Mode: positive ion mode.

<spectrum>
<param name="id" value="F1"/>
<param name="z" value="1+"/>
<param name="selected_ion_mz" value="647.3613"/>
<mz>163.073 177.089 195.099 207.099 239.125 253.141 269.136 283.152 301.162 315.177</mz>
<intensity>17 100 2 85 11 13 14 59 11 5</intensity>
<assignment>"C6H7N6+" "C7H9N6+" "" "C8H11N6O+" "" "" "" "" "" ""</assignment>
</spectrum>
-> Tentative composition C24H47N12O9+. RT 336 s.
Ranked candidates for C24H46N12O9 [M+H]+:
- COCN(COC)c1nc(NCOCNc2nc(N(COC)COC)nc(N(COC)COC)n2)nc(N(COC)COC)n1: 33%
- none of these: 67%

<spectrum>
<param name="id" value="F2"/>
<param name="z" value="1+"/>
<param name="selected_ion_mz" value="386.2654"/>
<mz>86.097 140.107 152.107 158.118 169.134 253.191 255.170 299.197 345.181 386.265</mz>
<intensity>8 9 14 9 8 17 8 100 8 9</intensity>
<assignment>"C5H12N+" "C8H14NO+" "C9H14NO+" "C8H16NO2+" "C9H17N2O+" "C14H25N2O2+" "C13H23N2O3+" "C15H27N2O4+" "" "C19H36N3O5+ (precursor)"</assignment>
</spectrum>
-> Tentative composition C19H36N3O5+. RT 329 s.

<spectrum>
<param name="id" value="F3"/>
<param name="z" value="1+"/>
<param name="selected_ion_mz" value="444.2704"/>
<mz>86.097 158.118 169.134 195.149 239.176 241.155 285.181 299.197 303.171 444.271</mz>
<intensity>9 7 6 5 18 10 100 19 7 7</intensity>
<assignment>"C5H12N+" "C8H16NO2+" "C9H17N2O+" "C11H19N2O+" "C13H23N2O2+" "C12H21N2O3+" "C14H25N2O4+" "C15H27N2O4+" "" "C21H38N3O7+ (precursor)"</assignment>
</spectrum>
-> Ion C21H38N3O7+, likely [M+H]+ of C21H37N3O7; structure open. RT 330 s.

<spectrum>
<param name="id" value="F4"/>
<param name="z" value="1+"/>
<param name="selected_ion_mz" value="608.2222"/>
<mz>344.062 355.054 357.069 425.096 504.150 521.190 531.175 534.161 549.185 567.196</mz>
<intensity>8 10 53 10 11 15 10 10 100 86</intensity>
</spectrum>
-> Ranked ion formulas (unconfirmed): C29H35N3NaO10+ (score 0.24, explains 100%). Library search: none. RT 326 s.

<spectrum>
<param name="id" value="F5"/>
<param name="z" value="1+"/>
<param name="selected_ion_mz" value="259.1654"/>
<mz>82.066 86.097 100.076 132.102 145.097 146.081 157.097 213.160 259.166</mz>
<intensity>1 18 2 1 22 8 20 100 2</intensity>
<assignment>"" "C5H12N+" "" "" "C6H13N2O2+" "C6H12NO3+" "C7H13N2O2+" "C11H21N2O2+" "C12H23N2O4+ (precursor)"</assignment>
</spectrum>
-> [M+H]+ of C12H22N2O4; a weak lead is CC(C)CC(=NO)C(=O)NC(CC(C)C)C(=O)O or something close to it. Likely class: Carboxylic acids and derivatives. RT 327 s.
Ranked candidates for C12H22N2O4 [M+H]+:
- CC(C)CC(=NO)C(=O)NC(CC(C)C)C(=O)O: 59%
- CCC(C)C(NC(=O)C(CC(C)C)=NO)C(=O)O (in silico): 4%
- none of these: 37%

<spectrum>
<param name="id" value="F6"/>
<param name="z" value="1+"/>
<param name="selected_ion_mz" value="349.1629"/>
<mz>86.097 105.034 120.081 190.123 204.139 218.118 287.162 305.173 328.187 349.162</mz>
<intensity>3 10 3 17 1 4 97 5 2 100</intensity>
<assignment>"" "C7H5O+" "" "" "" "" "C16H24NaO3+" "C16H26NaO4+" "" "C17H26NaO6+ (precursor)"</assignment>
</spectrum>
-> Ion C17H26NaO6+, likely [M+Na]+ of C17H26O6; structure open. Another ion of the same compound would help confirm this. RT 338 s.

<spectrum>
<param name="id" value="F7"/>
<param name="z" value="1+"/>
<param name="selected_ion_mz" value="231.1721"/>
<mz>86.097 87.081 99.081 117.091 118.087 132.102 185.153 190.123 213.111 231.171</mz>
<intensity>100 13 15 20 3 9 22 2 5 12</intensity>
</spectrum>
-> Low-mass fragments fit 132.102 C6H14NO2+, 117.091 C6H13O2+, 99.081 C6H11O+, 87.081 C5H11O+, 86.097 C5H12N+. Possible markers: 86.097 (leucine or isoleucine immonium). No confident formula. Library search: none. RT 335 s.

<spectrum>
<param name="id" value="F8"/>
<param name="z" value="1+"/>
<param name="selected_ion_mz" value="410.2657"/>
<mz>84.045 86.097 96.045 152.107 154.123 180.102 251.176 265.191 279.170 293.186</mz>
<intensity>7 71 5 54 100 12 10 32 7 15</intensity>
<assignment>"C4H6NO+" "C5H12N+" "C5H6NO+" "C9H14NO+" "C9H16NO+" "C10H14NO2+" "C14H23N2O2+" "C15H25N2O2+" "C15H23N2O3+" "C16H25N2O3+"</assignment>
</spectrum>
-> Ion C21H36N3O5+, likely [M+H]+ of C21H35N3O5; structure open. Another ion of the same compound would help confirm this. RT 328 s.

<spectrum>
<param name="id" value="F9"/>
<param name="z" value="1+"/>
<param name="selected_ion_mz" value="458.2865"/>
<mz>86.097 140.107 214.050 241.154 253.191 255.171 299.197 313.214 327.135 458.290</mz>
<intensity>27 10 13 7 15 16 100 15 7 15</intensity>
<assignment>"C5H12N+" "C8H14NO+" "C12H8NO3+" "C12H21N2O3+" "C14H25N2O2+" "C13H23N2O3+" "C15H27N2O4+" "C16H29N2O4+" "" "C22H40N3O7+ (precursor)"</assignment>
</spectrum>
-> Ion C22H40N3O7+, likely [M+H]+ of C22H39N3O7; structure open. A better scan would help confirm this. RT 337 s.

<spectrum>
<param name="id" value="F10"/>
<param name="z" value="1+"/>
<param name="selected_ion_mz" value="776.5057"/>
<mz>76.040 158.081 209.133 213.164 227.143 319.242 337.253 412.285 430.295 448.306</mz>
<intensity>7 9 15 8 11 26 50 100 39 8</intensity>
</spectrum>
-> Low-mass fragments fit 158.081 C7H12NO3+, 76.040 C2H6NO2+. No confident formula. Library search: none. RT 321 s.

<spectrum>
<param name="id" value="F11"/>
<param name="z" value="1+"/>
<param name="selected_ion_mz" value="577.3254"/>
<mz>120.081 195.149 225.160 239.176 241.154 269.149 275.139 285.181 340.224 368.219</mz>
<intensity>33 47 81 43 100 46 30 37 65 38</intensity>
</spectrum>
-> Low-mass fragments fit 120.081 C8H10N+. Possible markers: 120.081 (phenylalanine immonium). No confident formula. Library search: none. RT 335 s.

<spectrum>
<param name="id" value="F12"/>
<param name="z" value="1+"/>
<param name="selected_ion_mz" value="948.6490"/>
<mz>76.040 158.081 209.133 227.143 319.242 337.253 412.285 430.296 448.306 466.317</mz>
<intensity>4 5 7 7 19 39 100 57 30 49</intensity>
<assignment>"C2H6NO2+" "C7H12NO3+" "C16H17+" "C16H19O+" "C24H31+" "C24H33O+" "C26H38NO3+" "C26H40NO4+" "C26H42NO5+" "C26H44NO6+"</assignment>
</spectrum>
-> [2M+NH4]+ of C26H43NO6; best candidate, uncertain: glycocholic acid, CC(CCC(=O)NCC(=O)O)C1CCC2C3C(O)CC4CC(O)CCC4(C)C3CC(O)C12C. Another ion of the same compound would help confirm this. RT 322 s.

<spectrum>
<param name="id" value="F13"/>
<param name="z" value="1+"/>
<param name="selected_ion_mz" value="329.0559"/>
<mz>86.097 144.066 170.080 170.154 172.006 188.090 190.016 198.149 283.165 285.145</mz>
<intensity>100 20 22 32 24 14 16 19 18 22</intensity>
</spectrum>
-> Low-mass fragments fit 144.066 C6H10NO3+, 86.097 C5H12N+. Possible markers: 86.097 (leucine or isoleucine immonium). No confident formula. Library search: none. RT 318 s.

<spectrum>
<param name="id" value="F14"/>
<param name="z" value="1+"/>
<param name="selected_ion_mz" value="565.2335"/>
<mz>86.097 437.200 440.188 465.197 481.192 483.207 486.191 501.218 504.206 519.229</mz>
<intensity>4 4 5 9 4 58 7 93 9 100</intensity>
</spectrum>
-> Neutral losses: CH2O2 to 519.229, CH2O2 + H2O to 501.218. Ranked ion formulas (unconfirmed): C34H33N2O6+ (score 0.55, explains 98%). The first would be C34H32N2O6 as [M+H]+. Under C34H33N2O6+: fragment formulas: 519.229 C33H31N2O4+, 501.218 C33H29N2O3+, 486.191 C29H28NO6+, 483.207 C33H27N2O2+, 481.192 C33H25N2O2+, 465.197 C33H25N2O+, 86.097 C5H12N+. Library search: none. RT 324 s.

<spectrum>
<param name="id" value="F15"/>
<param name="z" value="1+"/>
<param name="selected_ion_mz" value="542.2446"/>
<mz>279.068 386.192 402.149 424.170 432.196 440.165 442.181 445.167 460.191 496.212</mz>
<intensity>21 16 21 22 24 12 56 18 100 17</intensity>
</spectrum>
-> Ranked ion formulas (unconfirmed): C35H32N3O3+ (score 0.15, explains 88%). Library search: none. RT 330 s.

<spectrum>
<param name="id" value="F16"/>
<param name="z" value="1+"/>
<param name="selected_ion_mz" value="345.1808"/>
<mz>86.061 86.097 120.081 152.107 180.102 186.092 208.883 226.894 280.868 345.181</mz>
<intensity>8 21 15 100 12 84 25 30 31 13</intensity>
<assignment>"C4H8NO+" "C5H12N+" "C8H10N+" "C9H14NO+" "C10H14NO2+" "C12H12NO+" "" "" "" "C19H25N2O4+ (precursor)"</assignment>
</spectrum>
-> Ion C19H25N2O4+, likely [M+H]+ of C19H24N2O4; structure open. RT 332 s.

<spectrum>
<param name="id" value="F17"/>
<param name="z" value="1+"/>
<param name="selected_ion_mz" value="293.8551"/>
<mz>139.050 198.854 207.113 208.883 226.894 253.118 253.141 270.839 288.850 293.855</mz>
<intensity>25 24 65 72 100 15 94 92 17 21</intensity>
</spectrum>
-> Likely inorganic or metal-containing ion. RT 333 s.

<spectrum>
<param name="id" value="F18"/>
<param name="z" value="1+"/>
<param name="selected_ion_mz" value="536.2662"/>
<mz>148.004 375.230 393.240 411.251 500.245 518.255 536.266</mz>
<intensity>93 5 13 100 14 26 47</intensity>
<assignment>"" "" "" "C24H36NaO4+" "" "C26H41NNaO6S+" "C26H43NNaO7S+ (precursor)"</assignment>
</spectrum>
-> Likely CC(CCC(=O)NCCS(=O)(=O)O)C1CCC2C3C(O)CC4CC(=O)CCC4(C)C3CC(O)C12C or a close isomer (C26H43NO7S, [M+Na]+). RT 326 s.
Ranked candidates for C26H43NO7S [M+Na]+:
- CC(CCC(=O)NCCS(=O)(=O)O)C1CCC2C3C(O)CC4CC(=O)CCC4(C)C3CC(O)C12C: 29%
- none of these: 71%

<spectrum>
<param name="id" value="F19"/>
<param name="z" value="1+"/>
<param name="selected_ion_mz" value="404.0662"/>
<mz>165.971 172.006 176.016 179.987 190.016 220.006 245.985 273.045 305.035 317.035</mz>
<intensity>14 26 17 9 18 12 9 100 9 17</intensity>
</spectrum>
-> Likely iron adduct ion: FeC17H20N2O6+. RT 328 s.

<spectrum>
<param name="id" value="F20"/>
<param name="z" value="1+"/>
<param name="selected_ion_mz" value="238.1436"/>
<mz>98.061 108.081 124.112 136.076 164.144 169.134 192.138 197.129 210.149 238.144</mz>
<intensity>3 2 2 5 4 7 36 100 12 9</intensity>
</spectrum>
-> Neutral losses: CO to 210.149, CH2O2 to 192.138. No confident formula. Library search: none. RT 333 s.

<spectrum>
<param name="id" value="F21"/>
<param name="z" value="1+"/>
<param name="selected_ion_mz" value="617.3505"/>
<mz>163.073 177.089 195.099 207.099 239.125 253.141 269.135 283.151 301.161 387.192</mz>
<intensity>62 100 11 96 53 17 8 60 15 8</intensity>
<assignment>"C6H7N6+" "C7H9N6+" "C7H11N6O+" "C8H11N6O+" "" "" "" "" "C10H25N2O8+" ""</assignment>
</spectrum>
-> Tentative composition C23H45N12O8+. RT 336 s.
Ranked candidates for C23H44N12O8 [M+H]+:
- COCN(COC)c1nc(NCNc2nc(N(COC)COC)nc(N(COC)COC)n2)nc(N(COC)COC)n1: 21%
- none of these: 79%

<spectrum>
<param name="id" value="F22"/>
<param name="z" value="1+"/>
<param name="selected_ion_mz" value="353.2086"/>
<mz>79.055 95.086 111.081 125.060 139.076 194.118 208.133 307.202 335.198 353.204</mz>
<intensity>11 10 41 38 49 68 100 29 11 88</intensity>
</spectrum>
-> Neutral losses: H2O to 335.198. Ranked ion formulas (unconfirmed): C18H29N2O5+ (score 0.79, explains 94%). The first would be C18H28N2O5 as [M+H]+. Under C18H29N2O5+: assigned ions: 335.198 C18H27N2O4+, 307.202 C17H27N2O3+, 208.133 C12H18NO2+, 194.118 C11H16NO2+, 139.076 C8H11O2+, 125.060 C7H9O2+, 111.081 C7H11O+, 95.086 C7H11+, 79.055 C6H7+. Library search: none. RT 325 s.

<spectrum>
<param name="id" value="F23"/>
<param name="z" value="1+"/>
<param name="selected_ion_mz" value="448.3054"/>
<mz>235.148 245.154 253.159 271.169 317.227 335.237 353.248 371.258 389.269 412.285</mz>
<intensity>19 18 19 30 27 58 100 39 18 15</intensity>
<assignment>"C18H19+" "C16H21O2+" "" "C18H23O2+" "C24H29+" "C24H31O+" "C24H33O2+" "C24H35O3+" "C24H37O4+" "C26H38NO3+"</assignment>
</spectrum>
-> Tentative composition C26H42NO5+. RT 332 s.

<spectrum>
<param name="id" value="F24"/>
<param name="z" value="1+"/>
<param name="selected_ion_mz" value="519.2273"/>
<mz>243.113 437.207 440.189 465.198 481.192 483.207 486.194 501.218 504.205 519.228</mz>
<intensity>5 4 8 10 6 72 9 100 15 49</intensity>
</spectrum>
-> Neutral losses: H2O to 501.218, 2 H2O to 483.207. Ranked ion formulas (unconfirmed): C33H31N2O4+ (score 0.70, explains 93%); C25H35N4O6S+ (score 0.22, explains 97%). The first would be C33H30N2O4 as [M+H]+. Under C33H31N2O4+: assigned ions: 501.218 C33H29N2O3+, 483.207 C33H27N2O2+, 465.198 C33H25N2O+, 243.113 C14H15N2O2+. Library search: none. RT 326 s.

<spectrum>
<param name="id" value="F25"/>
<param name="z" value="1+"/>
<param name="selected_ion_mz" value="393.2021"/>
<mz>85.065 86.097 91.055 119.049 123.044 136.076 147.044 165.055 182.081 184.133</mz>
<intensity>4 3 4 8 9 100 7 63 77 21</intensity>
<assignment>"C5H9O+" "" "" "C8H7O+" "C7H7O2+" "C8H10NO+" "C9H7O2+" "C9H9O3+" "C9H12NO3+" "C10H18NO2+"</assignment>
</spectrum>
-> Ion C20H29N2O6+, likely [M+H]+ of C20H28N2O6; structure open. RT 319 s.

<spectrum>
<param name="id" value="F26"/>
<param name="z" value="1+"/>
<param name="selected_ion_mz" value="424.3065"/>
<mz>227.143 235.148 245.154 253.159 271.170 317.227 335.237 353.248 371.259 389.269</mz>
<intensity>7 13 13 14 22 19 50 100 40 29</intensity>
<assignment>"C16H19O+" "" "" "" "" "" "C24H31O+" "C24H33O2+" "C24H35O3+" "C24H37O4+"</assignment>
</spectrum>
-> [M+NH4]+ of C24H38O5; best candidate, uncertain: 7-Ketodeoxycholic acid, CC(CCC(=O)O)C1CCC2C3C(=O)CC4CC(O)CCC4(C)C3CC(O)C12C. RT 331 s.
Ranked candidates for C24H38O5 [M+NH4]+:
- 7-Ketodeoxycholic acid, CC(CCC(=O)O)C1CCC2C3C(=O)CC4CC(O)CCC4(C)C3CC(O)C12C: 66%
- none of these: 34%

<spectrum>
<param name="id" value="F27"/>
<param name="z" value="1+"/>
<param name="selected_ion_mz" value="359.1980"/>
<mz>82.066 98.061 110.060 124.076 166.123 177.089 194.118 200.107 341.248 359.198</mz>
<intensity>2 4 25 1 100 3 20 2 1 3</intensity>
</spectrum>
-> Low-mass fragments fit 166.123 C10H16NO+, 110.060 C6H8NO+. Ranked ion formulas (unconfirmed): C20H27N2O4+ (score 0.38, explains 86%). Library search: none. RT 330 s.

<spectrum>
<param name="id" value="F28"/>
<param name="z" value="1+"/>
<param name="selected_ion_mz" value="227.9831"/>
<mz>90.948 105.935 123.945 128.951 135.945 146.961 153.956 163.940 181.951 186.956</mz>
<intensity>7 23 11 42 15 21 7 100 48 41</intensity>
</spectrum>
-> Likely inorganic or metal-containing ion. RT 337 s.

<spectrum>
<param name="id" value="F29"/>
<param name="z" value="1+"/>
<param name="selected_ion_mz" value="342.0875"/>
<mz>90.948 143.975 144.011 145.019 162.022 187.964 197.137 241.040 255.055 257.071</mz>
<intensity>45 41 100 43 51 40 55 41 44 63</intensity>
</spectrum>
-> Likely iron adduct ion: FeC13H22N2O5+. RT 320 s.

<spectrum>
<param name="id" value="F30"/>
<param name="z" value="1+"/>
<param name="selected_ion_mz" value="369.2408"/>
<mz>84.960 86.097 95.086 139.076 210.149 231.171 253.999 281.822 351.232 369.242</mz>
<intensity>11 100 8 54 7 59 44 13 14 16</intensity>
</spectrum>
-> Low-mass fragments fit 95.086 C7H11+, 86.097 C5H12N+. Possible markers: 86.097 (leucine or isoleucine immonium). No confident formula. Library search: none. RT 335 s.

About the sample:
MS platform: Q Exactive
Sample: medium: iron-supplemented medium; run type: medium control; method: native ESI with post-column iron addition; extract: PPL SPE, acidified to pH 2
Study: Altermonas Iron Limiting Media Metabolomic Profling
Tags: Altermonas, Petrobactin, Siderophores, Metabolomics
